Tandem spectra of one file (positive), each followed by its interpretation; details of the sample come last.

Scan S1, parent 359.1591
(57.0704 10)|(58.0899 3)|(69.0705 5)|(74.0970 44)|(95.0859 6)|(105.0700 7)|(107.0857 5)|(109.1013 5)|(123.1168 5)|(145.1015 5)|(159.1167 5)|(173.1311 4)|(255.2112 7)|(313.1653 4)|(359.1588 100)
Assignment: Fragments with one fitting formula: 159.1167 C12H15+, 145.1015 C11H13+, 123.1168 C9H15+, 109.1013 C8H13+, 107.0857 C8H11+, 105.0700 C8H9+, 95.0859 C7H11+, 74.0970 C4H12N+, 69.0705 C5H9+, 57.0704 C4H9+. Formula candidates: C19H23N2O5+ (77% of fragment height). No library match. Eluted at 8.8 min.

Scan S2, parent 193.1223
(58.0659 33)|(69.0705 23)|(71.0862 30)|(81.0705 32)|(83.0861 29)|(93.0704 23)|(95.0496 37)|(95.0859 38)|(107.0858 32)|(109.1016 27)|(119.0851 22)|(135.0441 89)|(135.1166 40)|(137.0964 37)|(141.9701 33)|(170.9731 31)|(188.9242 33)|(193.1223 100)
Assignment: Ion C12H17O2+, likely [M+H]+ of C12H16O2; structure open. Confidence 0.83. Eluted at 8.9 min.
Fragment ions: m/z 69.0705 C5H9+; m/z 71.0862 C5H11+; m/z 81.0705 C6H9+; m/z 83.0861 C6H11+; m/z 93.0704 C7H9+; m/z 95.0496 C6H7O+ (loss of C6H10O); m/z 95.0859 C7H11+ (loss of C5H6O2); m/z 107.0858 C8H11+ (loss of C4H6O2); m/z 109.1016 C8H13+ (loss of C4H4O2); m/z 119.0851 C9H11+ (loss of C3H6O2); m/z 135.0441 C8H7O2+ (loss of C4H10); m/z 135.1166 C10H15+ (loss of C2H2O2); m/z 137.0964 C9H13O+ (loss of C3H4O); m/z 193.1223 C12H17O2+ precursor
Candidates for C12H16O2 [M+H]+, with the chance of each: 0.08 5-(2,2-dimethylpropyl)-1,3-benzodioxole, CC(C)(C)Cc1ccc2c(c1)OCO2; 0.03 5-(3-methylbutyl)-1,3-benzodioxole, CC(C)CCc1ccc2c(c1)OCO2; 0.89 other

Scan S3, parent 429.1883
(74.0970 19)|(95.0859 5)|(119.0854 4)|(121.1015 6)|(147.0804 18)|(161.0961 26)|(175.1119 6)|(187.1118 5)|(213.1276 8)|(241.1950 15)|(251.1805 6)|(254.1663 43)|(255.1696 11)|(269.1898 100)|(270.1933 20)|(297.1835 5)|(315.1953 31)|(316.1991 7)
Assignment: Fragments with one fitting formula: 161.0961 C11H13O+, 147.0804 C10H11O+, 74.0970 C4H12N+. No formula scored well. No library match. Eluted at 8.9 min.

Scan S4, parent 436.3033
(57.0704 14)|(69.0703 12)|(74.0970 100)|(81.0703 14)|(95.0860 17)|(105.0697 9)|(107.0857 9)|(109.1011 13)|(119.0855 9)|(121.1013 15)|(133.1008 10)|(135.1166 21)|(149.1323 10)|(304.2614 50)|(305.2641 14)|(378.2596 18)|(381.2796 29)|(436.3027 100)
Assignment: Losses from the precursor: C5H8O4 to 304.2614. Fragments with one fitting formula: 119.0855 C9H11+, 109.1011 C8H13+, 107.0857 C8H11+, 105.0697 C8H9+, 95.0860 C7H11+, 81.0703 C6H9+, 74.0970 C4H12N+, 69.0703 C5H9+, 57.0704 C4H9+. No formula scored well. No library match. Eluted at 8.9 min.

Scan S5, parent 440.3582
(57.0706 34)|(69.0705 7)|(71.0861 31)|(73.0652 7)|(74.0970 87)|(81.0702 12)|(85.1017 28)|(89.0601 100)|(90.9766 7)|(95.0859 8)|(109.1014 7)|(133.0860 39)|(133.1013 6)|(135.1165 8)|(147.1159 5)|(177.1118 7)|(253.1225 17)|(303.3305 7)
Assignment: The ion is C22H50NO7+. Class: Organooxygen compounds. This scan alone may not settle the call. Confidence 0.96. Eluted at 8.9 min.
Fragment ions: m/z 57.0706 C4H9+; m/z 69.0705 C5H9+; m/z 71.0861 C5H11+; m/z 73.0652 C4H9O+; m/z 81.0702 C6H9+; m/z 85.1017 C6H13+; m/z 89.0601 C4H9O2+; m/z 95.0859 C7H11+; m/z 109.1014 C8H13+; m/z 135.1165 C10H15+; m/z 177.1118 C8H17O4+

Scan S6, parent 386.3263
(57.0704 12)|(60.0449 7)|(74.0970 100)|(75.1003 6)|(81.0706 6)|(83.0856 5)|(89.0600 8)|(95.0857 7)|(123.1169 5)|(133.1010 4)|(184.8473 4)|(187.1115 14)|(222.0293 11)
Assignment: Best ion formula, uncertain: C22H44NO4+. Confidence 0.87. Eluted at 8.9 min.
Fragment ions: m/z 57.0704 C4H9+; m/z 60.0449 C2H6NO+; m/z 74.0970 C4H12N+; m/z 81.0706 C6H9+; m/z 83.0856 C6H11+; m/z 95.0857 C7H11+; m/z 123.1169 C9H15+; m/z 187.1115 C13H15O+

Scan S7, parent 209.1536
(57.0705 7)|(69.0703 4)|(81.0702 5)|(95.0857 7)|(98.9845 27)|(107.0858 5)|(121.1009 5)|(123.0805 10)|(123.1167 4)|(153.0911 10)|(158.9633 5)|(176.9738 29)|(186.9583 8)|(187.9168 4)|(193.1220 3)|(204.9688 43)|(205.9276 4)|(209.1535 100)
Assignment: Best ion formula, uncertain: C13H21O2+. Eluted at 8.9 min.

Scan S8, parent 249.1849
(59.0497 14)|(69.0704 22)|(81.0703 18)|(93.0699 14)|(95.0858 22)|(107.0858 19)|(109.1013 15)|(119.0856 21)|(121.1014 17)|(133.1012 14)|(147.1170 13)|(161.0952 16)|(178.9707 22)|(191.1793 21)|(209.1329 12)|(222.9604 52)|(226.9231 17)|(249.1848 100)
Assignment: The ion is C16H25O2+. Confidence 0.95. Eluted at 8.9 min.
Fragment ions: m/z 59.0497 C3H7O+; m/z 69.0704 C5H9+; m/z 81.0703 C6H9+; m/z 93.0699 C7H9+; m/z 95.0858 C7H11+; m/z 107.0858 C8H11+; m/z 109.1013 C8H13+; m/z 119.0856 C9H11+; m/z 147.1170 C11H15+; m/z 191.1793 C14H23+ (loss of C2H2O2); m/z 249.1848 C16H25O2+ precursor

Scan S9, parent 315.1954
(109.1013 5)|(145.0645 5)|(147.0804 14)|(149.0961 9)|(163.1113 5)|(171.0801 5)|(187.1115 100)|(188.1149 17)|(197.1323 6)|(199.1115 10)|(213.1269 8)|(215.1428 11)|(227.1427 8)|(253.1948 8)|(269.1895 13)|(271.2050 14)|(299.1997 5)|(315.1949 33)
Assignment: [M+H]+ of C20H26O3; probably CC(C)c1ccc2c(c1)C(=O)CC1C(C)(C(=O)O)CCCC21C or a near isomer. Class: Prenol lipids. Confidence 0.76. Eluted at 8.9 min.
Fragment ions: m/z 109.1013 C8H13+; m/z 145.0645 C10H9O+; m/z 147.0804 C10H11O+; m/z 149.0961 C10H13O+; m/z 163.1113 C11H15O+; m/z 171.0801 C12H11O+; m/z 187.1115 C13H15O+; m/z 197.1323 C15H17+; m/z 199.1115 C14H15O+; m/z 213.1269 C15H17O+; m/z 215.1428 C15H19O+; m/z 227.1427 C16H19O+ (loss of C4H8O2); m/z 253.1948 C19H25+ (loss of CH2O3); m/z 315.1949 C20H27O3+ precursor
Candidates for C20H26O3 [M+H]+, with the chance of each: 0.26 CC(C)c1ccc2c(c1)C(=O)CC1C(C)(C(=O)O)CCCC21C; 0.04 12-Oxograndiflorenic acid, C=C1CC23CCC4C(C)(C(=O)O)CCCC4(C)C2=CC(=O)C1C3; 0.04 CC(C)c1ccc2c(c1)C(=O)CC1C(C)(OC=O)CCCC21C; 0.03 CC(C)c1ccc2c(c1)C(=O)CC1(C)C(C(=O)O)CCCC21C; 0.63 other

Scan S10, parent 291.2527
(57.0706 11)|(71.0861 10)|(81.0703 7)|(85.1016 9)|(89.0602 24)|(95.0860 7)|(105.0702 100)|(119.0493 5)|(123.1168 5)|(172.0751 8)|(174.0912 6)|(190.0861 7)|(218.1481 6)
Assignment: Best ion formula, uncertain: C16H35O4+. Confidence 0.62. Eluted at 9.0 min.
Fragment ions: m/z 57.0706 C4H9+; m/z 71.0861 C5H11+; m/z 81.0703 C6H9+; m/z 85.1016 C6H13+; m/z 95.0860 C7H11+; m/z 105.0702 C8H9+; m/z 123.1168 C9H15+
Candidates for C16H34O4 [M+H]+, with the chance of each: 0.10 4-(1-hydroxyoctan-4-ylperoxy)octan-1-ol, CCCCC(CCCO)OOC(CCCC)CCCO; 0.04 2-[2-(2-decoxyethoxy)ethoxy]ethanol, CCCCCCCCCCOCCOCCOCCO; 0.03 CCC(CC)(COC)C(OC)C(OC)C(C)(C)COC; 0.83 other

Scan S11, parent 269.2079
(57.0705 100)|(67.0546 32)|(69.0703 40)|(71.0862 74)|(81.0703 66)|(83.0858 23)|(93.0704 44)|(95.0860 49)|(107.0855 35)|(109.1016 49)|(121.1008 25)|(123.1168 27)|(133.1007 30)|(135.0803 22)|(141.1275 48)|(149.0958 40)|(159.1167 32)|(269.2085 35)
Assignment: Fragments with one fitting formula: 69.0703 C5H9+, 67.0546 C5H7+, 57.0705 C4H9+. No formula scored well. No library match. Eluted at 9.0 min.

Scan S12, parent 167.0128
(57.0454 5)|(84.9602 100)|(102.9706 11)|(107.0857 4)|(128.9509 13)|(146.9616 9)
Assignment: Reads as calcium adduct ion (CaC5H7N2O2+). This scan alone may not settle the call. Confidence 0.74. Eluted at 9.0 min.

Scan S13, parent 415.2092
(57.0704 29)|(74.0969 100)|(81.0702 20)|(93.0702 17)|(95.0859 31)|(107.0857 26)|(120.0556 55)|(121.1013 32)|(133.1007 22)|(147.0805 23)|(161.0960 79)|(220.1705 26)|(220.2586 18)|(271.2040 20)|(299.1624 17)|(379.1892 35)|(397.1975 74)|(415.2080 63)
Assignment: Ion C22H32NaO6+, likely [M+Na]+ of C22H32O6; structure open. Confidence 0.75. Eluted at 9.0 min.
Fragment ions: m/z 57.0704 C4H9+; m/z 81.0702 C6H9+; m/z 93.0702 C7H9+; m/z 95.0859 C7H11+; m/z 107.0857 C8H11+; m/z 147.0805 C10H11O+; m/z 161.0960 C11H13O+; m/z 271.2040 C17H28NaO+; m/z 299.1624 C17H24NaO3+; m/z 415.2080 C22H32NaO6+ precursor

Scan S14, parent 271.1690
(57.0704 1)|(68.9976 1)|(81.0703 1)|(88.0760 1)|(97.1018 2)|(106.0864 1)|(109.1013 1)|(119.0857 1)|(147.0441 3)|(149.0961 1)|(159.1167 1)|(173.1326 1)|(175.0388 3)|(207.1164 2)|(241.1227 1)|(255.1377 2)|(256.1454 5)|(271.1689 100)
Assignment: Fragments with one fitting formula: 173.1326 C13H17+, 159.1167 C12H15+, 149.0961 C10H13O+, 119.0857 C9H11+, 109.1013 C8H13+, 106.0864 C4H12NO2+, 97.1018 C7H13+, 81.0703 C6H9+, 57.0704 C4H9+. No formula scored well. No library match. Eluted at 9.0 min.

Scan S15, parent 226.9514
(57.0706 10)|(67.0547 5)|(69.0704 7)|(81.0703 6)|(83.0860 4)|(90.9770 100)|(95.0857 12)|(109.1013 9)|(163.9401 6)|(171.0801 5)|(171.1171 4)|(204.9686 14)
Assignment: Reads as salt cluster ion (C3HO4F3Na3+). Confidence 0.97. Eluted at 9.1 min.

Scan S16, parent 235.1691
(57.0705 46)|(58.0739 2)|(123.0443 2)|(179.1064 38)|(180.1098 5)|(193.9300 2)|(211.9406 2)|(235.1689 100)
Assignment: [M+H]+ of C15H22O2, probably 3,5-Ditert-butyl-4-hydroxybenzaldehyde, CC(C)(C)c1cc(C=O)cc(C(C)(C)C)c1O. Confidence 0.87. Eluted at 9.1 min.
Fragment ions: m/z 57.0705 C4H9+ from *C(C)(C)C; m/z 123.0443 C7H7O2+; m/z 179.1064 C11H15O2+ from *c1cc(C=O)cc(C(C)(C)C)c1O; m/z 235.1689 C15H23O2+ precursor
Candidates for C15H22O2 [M+H]+, with the chance of each: 0.87 3,5-Ditert-butyl-4-hydroxybenzaldehyde, CC(C)(C)c1cc(C=O)cc(C(C)(C)C)c1O; 0.06 3,5-Di-tert-butylsalicylaldehyde, CC(C)(C)c1cc(C=O)c(O)c(C(C)(C)C)c1; 0.07 other

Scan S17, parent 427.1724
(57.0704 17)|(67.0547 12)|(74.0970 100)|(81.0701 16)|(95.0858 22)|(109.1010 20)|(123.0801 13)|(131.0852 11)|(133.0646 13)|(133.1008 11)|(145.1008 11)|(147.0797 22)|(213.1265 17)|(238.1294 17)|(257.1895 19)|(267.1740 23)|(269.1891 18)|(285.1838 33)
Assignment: Best ion formula, uncertain: C22H28NaO7+. Eluted at 9.1 min.

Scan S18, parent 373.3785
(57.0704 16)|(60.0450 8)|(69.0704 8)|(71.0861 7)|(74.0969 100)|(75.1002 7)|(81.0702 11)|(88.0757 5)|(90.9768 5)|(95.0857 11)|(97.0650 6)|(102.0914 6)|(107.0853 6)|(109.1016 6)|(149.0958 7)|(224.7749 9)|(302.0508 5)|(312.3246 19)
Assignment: Best ion formula, uncertain: C22H49N2O2+. This ion alone may not settle the call. Confidence 0.78. Eluted at 9.1 min.
Fragment ions: m/z 57.0704 C4H9+; m/z 60.0450 C2H6NO+; m/z 69.0704 C5H9+; m/z 71.0861 C5H11+; m/z 74.0969 C4H12N+; m/z 81.0702 C6H9+; m/z 88.0757 C4H10NO+; m/z 95.0857 C7H11+; m/z 97.0650 C6H9O+; m/z 102.0914 C5H12NO+; m/z 107.0853 C8H11+; m/z 109.1016 C8H13+

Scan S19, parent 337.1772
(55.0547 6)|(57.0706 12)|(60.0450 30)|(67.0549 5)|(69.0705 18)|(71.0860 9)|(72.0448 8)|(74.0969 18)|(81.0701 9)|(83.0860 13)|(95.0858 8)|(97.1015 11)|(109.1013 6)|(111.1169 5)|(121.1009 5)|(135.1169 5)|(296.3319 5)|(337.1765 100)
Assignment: Ion C20H26NaO3+, likely [M+Na]+ of C20H26O3; structure open. Confidence 0.81. Eluted at 9.2 min.
Fragment ions: m/z 55.0547 C4H7+; m/z 57.0706 C4H9+; m/z 67.0549 C5H7+; m/z 69.0705 C5H9+; m/z 71.0860 C5H11+; m/z 81.0701 C6H9+; m/z 83.0860 C6H11+; m/z 95.0858 C7H11+; m/z 97.1015 C7H13+; m/z 109.1013 C8H13+; m/z 111.1169 C8H15+; m/z 135.1169 C10H15+; m/z 337.1765 C20H26NaO3+ precursor
Candidates for C20H26O3 [M+Na]+, with the chance of each: 0.13 CC(C)c1ccc2c(c1)C(=O)CC1C(C)(C(=O)O)CCCC21C; 0.87 other

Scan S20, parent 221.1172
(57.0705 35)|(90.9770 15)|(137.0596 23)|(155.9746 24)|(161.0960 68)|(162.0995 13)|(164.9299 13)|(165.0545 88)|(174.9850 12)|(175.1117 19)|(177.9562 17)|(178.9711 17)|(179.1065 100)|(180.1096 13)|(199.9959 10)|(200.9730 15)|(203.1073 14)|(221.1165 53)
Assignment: Ion C13H17O3+, likely [M+H]+ of C13H16O3; structure open. Confidence 0.74. Eluted at 9.2 min.
Fragment ions: m/z 57.0705 C4H9+; m/z 137.0596 C8H9O2+ (loss of C5H8O); m/z 161.0960 C11H13O+ (loss of C2H4O2); m/z 165.0545 C9H9O3+ (loss of C4H8); m/z 175.1117 C12H15O+ (loss of CH2O2); m/z 179.1065 C11H15O2+ (loss of C2H2O); m/z 203.1073 C13H15O2+ (loss of H2O); m/z 221.1165 C13H17O3+ precursor
Candidates for C13H16O3 [M+H]+, with the chance of each: 0.10 1-(5-Acetyl-2-hydroxyphenyl)-3-methylbutan-1-one, CC(=O)c1ccc(O)c(C(=O)CC(C)C)c1; 0.03 7-tert-butyl-1-oxaspiro[4.5]deca-6,9-diene-2,8-dione, CC(C)(C)C1=CC2(C=CC1=O)CCC(=O)O2; 0.87 other

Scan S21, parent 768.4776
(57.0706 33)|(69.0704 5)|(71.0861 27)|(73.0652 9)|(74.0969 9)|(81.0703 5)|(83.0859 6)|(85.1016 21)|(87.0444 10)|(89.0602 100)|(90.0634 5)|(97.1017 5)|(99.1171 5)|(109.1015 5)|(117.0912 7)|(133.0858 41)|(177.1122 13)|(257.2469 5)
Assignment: Fragments with one fitting formula: 117.0912 C6H13O2+, 89.0602 C4H9O2+, 87.0444 C4H7O2+, 85.1016 C6H13+, 83.0859 C6H11+, 74.0969 C4H12N+, 73.0652 C4H9O+, 71.0861 C5H11+, 69.0704 C5H9+. Often a marker: 89.0602 (polyethylene glycol unit); isomers are possible. No formula scored well. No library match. Eluted at 9.2 min.

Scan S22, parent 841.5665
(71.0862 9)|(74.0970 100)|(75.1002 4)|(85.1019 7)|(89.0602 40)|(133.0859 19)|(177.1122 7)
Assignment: Fragments with one fitting formula: 89.0602 C4H9O2+, 74.0970 C4H12N+. Often a marker: 89.0602 (polyethylene glycol unit); isomers are possible. No formula scored well. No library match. Eluted at 9.2 min.

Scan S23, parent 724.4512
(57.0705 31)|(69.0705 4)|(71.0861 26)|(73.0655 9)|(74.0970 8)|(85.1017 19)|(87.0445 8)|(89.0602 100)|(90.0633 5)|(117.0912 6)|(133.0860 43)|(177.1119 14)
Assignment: Tentatively CCCCCCCCCCCCOCCOCCOCCOCCOCCOCCOCCOCCOCCOCCOS(=O)(=O)O or a related isomer (C32H66O14S, [M+NH4]+). Confidence 0.60. Eluted at 9.2 min.
Fragment ions: m/z 57.0705 C4H9+; m/z 69.0705 C5H9+; m/z 71.0861 C5H11+; m/z 73.0655 C4H9O+; m/z 85.1017 C6H13+; m/z 87.0445 C4H7O2+; m/z 89.0602 C4H9O2+; m/z 117.0912 C6H13O2+; m/z 177.1119 C8H17O4+
Candidates for C32H66O14S [M+NH4]+, with the chance of each: 0.60 CCCCCCCCCCCCOCCOCCOCCOCCOCCOCCOCCOCCOCCOCCOS(=O)(=O)O; 0.40 other

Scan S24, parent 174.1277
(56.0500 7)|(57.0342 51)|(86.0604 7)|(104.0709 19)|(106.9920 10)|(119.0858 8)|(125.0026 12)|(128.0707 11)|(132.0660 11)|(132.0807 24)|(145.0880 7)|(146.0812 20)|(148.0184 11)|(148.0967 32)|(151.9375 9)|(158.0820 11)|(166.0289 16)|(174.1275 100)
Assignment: Best ion formula, uncertain: C12H16N+. Some main peaks are unassigned, so the spectrum may be mixed. Eluted at 9.2 min.

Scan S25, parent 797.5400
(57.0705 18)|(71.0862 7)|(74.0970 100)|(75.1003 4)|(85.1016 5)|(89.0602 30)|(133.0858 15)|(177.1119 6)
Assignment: Fragments with one fitting formula: 89.0602 C4H9O2+, 74.0970 C4H12N+. Often a marker: 89.0602 (polyethylene glycol unit); isomers are possible. No formula scored well. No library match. Eluted at 9.2 min.

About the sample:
Source given for the study: environmental samples
Acquired on: Q Exactive HF
Preparation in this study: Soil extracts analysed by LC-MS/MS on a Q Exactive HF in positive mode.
Setting: forest
Method: positive mode LC-MS/MS, Q Exactive HF
Material: forest soil
Dataset: Tuebingen Forest Soil Meta-Metabolome
Repository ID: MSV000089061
